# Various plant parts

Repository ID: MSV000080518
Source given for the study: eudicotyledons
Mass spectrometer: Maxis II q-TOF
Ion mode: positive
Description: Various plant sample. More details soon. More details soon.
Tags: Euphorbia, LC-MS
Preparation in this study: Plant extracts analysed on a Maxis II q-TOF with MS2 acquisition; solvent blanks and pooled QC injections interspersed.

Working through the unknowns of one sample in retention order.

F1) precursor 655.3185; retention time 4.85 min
	105.034=65 = C7H5O+
	157.120=20
	177.088=10 = C6H13N2O4+
	229.120=11
	257.183=12 = C13H25N2O3+
	267.173=39 = C19H23O+
	277.160=11 = C20H21O+
	285.180=22 = C14H25N2O4+
	295.169=38 = C20H23O2+
	313.182=48
	355.191=18 = C22H27O4+
	373.203=19
	415.211=10
	475.232=76
	537.247=100
	538.253=19 = C34H36NO5+ (loss of CH11NO5)
	577.188=19
	579.184=10
Annotation: Best ion formula, uncertain: C35H47N2O10+. Another ion of the same compound would help confirm this.

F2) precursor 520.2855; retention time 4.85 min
	225.126=5 = C16H17O+
	237.128=5 = C17H17O+
	239.108=4
	239.142=4
	249.160=4
	253.122=7 = C17H17O2+
	267.173=17 = C19H23O+
	268.174=5
	277.156=19 = C20H21O+
	295.169=100 = C20H23O2+
	296.173=21
	313.177=25 = C20H25O3+
	314.180=7
	327.199=4 = C14H31O8+ (loss of C14H11N)
	337.178=15
	338.187=4
	355.188=21 = C22H27O4+ (loss of C6H15NO4)
	356.191=5
Annotation: C28H42NO8+; most likely C28H38O8 as [M+NH4]+. No structure assigned.

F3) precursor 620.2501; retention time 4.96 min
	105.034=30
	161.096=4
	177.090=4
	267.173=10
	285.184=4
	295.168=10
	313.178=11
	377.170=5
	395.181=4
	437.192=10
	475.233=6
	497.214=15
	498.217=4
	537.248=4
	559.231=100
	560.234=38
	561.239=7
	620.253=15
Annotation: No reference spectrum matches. Ranked ion formulas (unconfirmed): C34H38NO10+, score 0.17.

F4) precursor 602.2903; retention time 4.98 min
	121.029=100 = C7H5O2+
	122.032=8
	135.079=5 = C9H11O+
	161.095=9 = C11H13O+
	187.116=5
	239.142=8 = C17H19O+
	249.162=5 = C19H21+
	253.158=7 = C18H21O+
	267.173=17 = C19H23O+
	277.157=6 = C20H21O+
	285.185=9 = C19H25O2+
	295.169=22 = C20H23O2+
	296.172=6
	313.178=19 = C20H25O3+
	327.194=4 = C21H27O3+
	373.201=9 = C22H29O5+
	553.242=22 = C31H37O9+ (loss of CH7NO)
	554.247=6
Annotation: Best ion formula, uncertain: C32H44NO10+. Another ion of the same compound would help confirm this.

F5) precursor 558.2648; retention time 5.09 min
	109.028=14 = C6H5O2+
	161.057=5
	225.125=8 = C16H17O+
	237.126=8 = C17H17O+
	239.103=6
	249.163=9 = C19H21+
	253.121=6 = C17H17O2+
	267.174=27 = C19H23O+
	268.176=7
	277.157=27 = C20H21O+
	295.168=100 = C20H23O2+
	296.171=21
	313.179=24 = C20H25O3+
	314.179=7 = C12H28NO8+
	327.193=5 = C21H27O3+
	337.177=19 = C22H25O3+
	355.188=21 = C22H27O4+
	421.198=6 = C26H29O5+ (loss of C4H11NO4)
Annotation: Best ion formula, uncertain: C30H40NO9+.

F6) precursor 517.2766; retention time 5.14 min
	161.060=3
	211.111=3
	225.127=4 = C16H17O+
	237.127=8 = C17H17O+
	239.106=5 = C16H15O2+
	239.141=3
	249.163=5 = C19H21+
	253.122=4 = C17H17O2+
	267.173=18 = C19H23O+
	273.111=4
	277.158=21 = C20H21O+
	295.169=100 = C20H23O2+
	313.179=26 = C20H25O3+
	327.193=4 = C21H27O3+ (loss of C8H14O5)
	337.179=20 = C22H25O3+ (loss of C7H16O5)
	355.190=20 = C22H27O4+ (loss of C7H14O4)
	383.221=4 = C24H31O4+ (loss of C5H10O4)
	415.209=4
Annotation: Best ion formula, uncertain: C29H41O8+.

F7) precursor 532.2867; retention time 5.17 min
	83.051=7 = C5H7O+
	159.079=7 = C11H11O+
	237.128=8 = C17H17O+
	249.164=6 = C19H21+
	253.119=6 = C17H17O2+
	267.173=22 = C19H23O+
	277.158=24 = C20H21O+
	279.173=20 = C20H23O+
	295.169=100 = C20H23O2+
	296.171=20
	297.182=11 = C20H25O2+
	313.179=26 = C20H25O3+
	337.180=16 = C22H25O3+ (loss of C7H17NO5)
	355.190=20 = C22H27O4+ (loss of C7H15NO4)
	356.194=6
	357.205=7 = C22H29O4+ (loss of C7H13NO4)
	395.220=6 = C25H31O4+ (loss of C4H11NO4)
	417.227=9 = C24H33O6+ (loss of C5H9NO2)
Annotation: C29H42NO8+; most likely C29H38O8 as [M+NH4]+. No structure assigned. Class: Prenol lipids. A better scan would help confirm this.

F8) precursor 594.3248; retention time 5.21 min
	161.095=26 = C11H13O+
	225.127=21 = C16H17O+
	229.158=20 = C16H21O+
	239.142=21 = C17H19O+
	267.174=75 = C19H23O+
	277.158=21 = C20H21O+
	285.184=48 = C19H25O2+
	295.169=86 = C20H23O2+
	296.171=21
	313.179=100 = C20H25O3+
	314.182=23
	331.189=22 = C20H27O4+
	355.190=26 = C22H27O4+
	373.200=28 = C22H29O5+
	475.233=81 = C26H35O8+ (loss of C5H13NO2)
	476.237=24
	517.281=80 = C29H41O8+ (loss of C2H7NO2)
	518.284=26
Annotation: [M+NH4]+ of C31H44O10; a weak lead is CCC(C)C(=O)OC1C(C)C(=O)C23CC(C)C(OC(C)=O)C2(C=C(C)C(OC(C)=O)C(OC(C)=O)C2C1C2(C)C)O3 or something close to it.

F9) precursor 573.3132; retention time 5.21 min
	161.060=11 = C10H9O2+
	189.091=7 = C12H13O2+
	211.110=10 = C15H15O+
	225.127=10 = C16H17O+
	249.161=8
	253.121=9 = C17H17O2+
	267.169=19 = C14H23N2O3+
	277.158=36 = C20H21O+
	278.163=7
	295.167=100
	296.173=16
	313.180=63 = C20H25O3+
	314.183=14
	327.198=11
	337.178=18
	355.190=31 = C22H27O4+
	415.210=9
	573.316=11 = C31H45N2O8+ (precursor)
Annotation: Best ion formula, uncertain: C31H45N2O8+. Another ion of the same compound would help confirm this.

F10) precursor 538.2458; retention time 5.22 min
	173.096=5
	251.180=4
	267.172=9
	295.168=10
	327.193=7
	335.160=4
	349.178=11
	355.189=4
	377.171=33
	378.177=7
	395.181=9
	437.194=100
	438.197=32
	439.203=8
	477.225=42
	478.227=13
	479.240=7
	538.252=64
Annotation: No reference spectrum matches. Ranked ion formulas (unconfirmed): C27H40NO8S+, score 0.13.

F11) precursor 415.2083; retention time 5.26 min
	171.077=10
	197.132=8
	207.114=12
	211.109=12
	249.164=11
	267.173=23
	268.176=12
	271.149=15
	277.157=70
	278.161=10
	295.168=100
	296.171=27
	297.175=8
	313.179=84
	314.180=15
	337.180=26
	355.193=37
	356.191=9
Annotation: Likely calcium adduct ion: CaC18H35N2O6+.

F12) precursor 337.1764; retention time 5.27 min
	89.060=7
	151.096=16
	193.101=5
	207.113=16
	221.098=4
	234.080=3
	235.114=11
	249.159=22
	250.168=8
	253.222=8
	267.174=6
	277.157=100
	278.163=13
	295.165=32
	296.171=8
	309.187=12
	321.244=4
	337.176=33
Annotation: Likely calcium adduct ion: CaC13H31NO6+.

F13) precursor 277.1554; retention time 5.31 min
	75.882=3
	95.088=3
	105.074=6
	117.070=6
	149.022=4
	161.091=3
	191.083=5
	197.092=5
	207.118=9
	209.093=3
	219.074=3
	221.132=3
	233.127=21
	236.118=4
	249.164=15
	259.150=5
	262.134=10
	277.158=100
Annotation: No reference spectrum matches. No formula scored well. Losses from the precursor: C5H8 to 209.093.

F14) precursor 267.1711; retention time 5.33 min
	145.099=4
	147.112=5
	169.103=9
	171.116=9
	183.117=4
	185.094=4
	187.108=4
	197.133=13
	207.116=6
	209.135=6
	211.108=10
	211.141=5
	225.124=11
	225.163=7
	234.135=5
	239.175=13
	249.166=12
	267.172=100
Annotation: Best ion formula, uncertain: C19H23O+. A better scan would help confirm this.

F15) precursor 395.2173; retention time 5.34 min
	83.050=83 = C5H7O+
	84.054=12
	85.102=11 = C6H13+
	89.061=10
	133.082=10
	195.122=46
	229.086=21 = C14H13O3+ (loss of C11H18O)
	239.106=15 = C16H15O2+ (loss of C9H16O2)
	249.162=10 = C19H21+ (loss of C6H10O4)
	253.121=18 = C17H17O2+ (loss of C8H14O2)
	267.175=50 = C19H23O+ (loss of C6H8O3)
	277.156=29 = C20H21O+ (loss of C5H10O3)
	295.168=100 = C20H23O2+ (loss of C5H8O2)
	296.173=16
	313.180=26 = C20H25O3+ (loss of C5H6O)
	377.329=51
	378.323=10
	395.222=45 = C25H31O4+ (precursor)
Annotation: Best ion formula, uncertain: C25H31O4+. Possibly formed in the source.

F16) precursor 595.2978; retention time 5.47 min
	161.058=7 = C10H9O2+
	237.123=9 = C12H17N2O3+
	253.125=7
	267.173=28
	268.177=7
	277.159=31 = C20H21O+
	295.168=100
	296.171=17
	313.177=32
	314.179=7
	337.180=19 = C22H25O3+
	355.190=10 = C22H27O4+
	377.176=8 = C24H25O4+
	437.195=20
	477.219=8
	517.284=6
	537.244=73 = C31H37O8+ (loss of C2H6N2)
	538.246=10
Annotation: Best ion formula, uncertain: C33H43N2O8+. Another ion of the same compound would help confirm this.

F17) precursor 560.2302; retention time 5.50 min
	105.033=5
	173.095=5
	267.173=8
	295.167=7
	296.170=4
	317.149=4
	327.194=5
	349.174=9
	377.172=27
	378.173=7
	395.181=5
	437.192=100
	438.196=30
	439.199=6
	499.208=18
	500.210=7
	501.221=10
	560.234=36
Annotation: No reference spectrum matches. Ranked ion formulas (unconfirmed): C25H38NO13+, score 0.15; C20H38N3O15+, score 0.10.

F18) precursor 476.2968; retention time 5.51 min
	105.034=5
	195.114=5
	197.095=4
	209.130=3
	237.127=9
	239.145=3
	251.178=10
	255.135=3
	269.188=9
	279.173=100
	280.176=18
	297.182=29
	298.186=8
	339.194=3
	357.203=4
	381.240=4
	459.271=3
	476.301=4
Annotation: C27H42NO6+; most likely C27H38O6 as [M+NH4]+. No structure assigned. Some main peaks are unassigned, so the spectrum may be mixed.

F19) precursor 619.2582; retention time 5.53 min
	109.064=6 = C7H9O+
	251.177=2
	267.172=5
	295.169=4
	323.184=2
	349.173=3
	377.172=12
	395.176=2
	419.114=4
	437.192=52
	438.196=15
	439.196=4
	479.128=2
	499.211=9
	500.208=3
	559.231=100
	560.231=39
	561.236=8
Annotation: Best ion formula, uncertain: C33H40NaO10+. Another ion of the same compound would help confirm this.

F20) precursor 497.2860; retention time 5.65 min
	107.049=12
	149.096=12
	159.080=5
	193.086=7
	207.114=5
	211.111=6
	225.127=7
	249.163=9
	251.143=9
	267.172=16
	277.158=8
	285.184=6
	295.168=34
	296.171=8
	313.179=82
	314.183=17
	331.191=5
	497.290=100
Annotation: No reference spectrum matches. Ranked ion formulas (unconfirmed): C23H46O9P+, score 0.21; C28H42NaO6+, score 0.10; C30H41O6+, score 0.08.

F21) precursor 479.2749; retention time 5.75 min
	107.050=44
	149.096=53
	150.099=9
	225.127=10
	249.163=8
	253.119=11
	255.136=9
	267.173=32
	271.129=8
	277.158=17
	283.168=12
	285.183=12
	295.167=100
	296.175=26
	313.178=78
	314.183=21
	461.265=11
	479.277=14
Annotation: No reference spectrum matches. Ranked ion formulas (unconfirmed): C25H39N2O7+, score 0.38. Losses from the precursor: H2O to 461.265.

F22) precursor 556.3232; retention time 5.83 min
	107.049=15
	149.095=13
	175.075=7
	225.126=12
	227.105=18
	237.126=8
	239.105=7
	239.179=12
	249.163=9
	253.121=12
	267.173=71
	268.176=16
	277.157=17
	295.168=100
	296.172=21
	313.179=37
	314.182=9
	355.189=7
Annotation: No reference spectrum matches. Ranked ion formulas (unconfirmed): C25H51NO10P+, score 0.10.

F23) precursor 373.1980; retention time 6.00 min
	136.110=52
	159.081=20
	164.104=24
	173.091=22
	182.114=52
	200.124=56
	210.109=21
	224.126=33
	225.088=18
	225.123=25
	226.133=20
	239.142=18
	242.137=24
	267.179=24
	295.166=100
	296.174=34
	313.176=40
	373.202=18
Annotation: Best ion formula, uncertain: C22H29O5+. A better scan would help confirm this. Some main peaks are unassigned, so the spectrum may be mixed.

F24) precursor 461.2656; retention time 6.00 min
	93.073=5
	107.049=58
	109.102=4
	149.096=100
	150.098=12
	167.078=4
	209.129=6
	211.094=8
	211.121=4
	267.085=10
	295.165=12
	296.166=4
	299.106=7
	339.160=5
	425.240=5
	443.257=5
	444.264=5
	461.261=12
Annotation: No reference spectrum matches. No formula scored well.

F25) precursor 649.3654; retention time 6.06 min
	99.080=11 = C6H11O+
	161.095=15 = C11H13O+
	201.127=9 = C14H17O+
	225.126=15 = C16H17O+
	239.143=9 = C17H19O+
	243.137=8 = C16H19O2+
	249.161=8
	267.172=47
	277.156=11
	285.183=32
	295.168=62
	313.178=64
	314.183=8
	331.189=20
	355.190=15 = C22H27O4+
	373.200=21
	531.295=100
	532.300=18
Annotation: Best ion formula, uncertain: C34H53N2O10+. Another ion of the same compound would help confirm this.
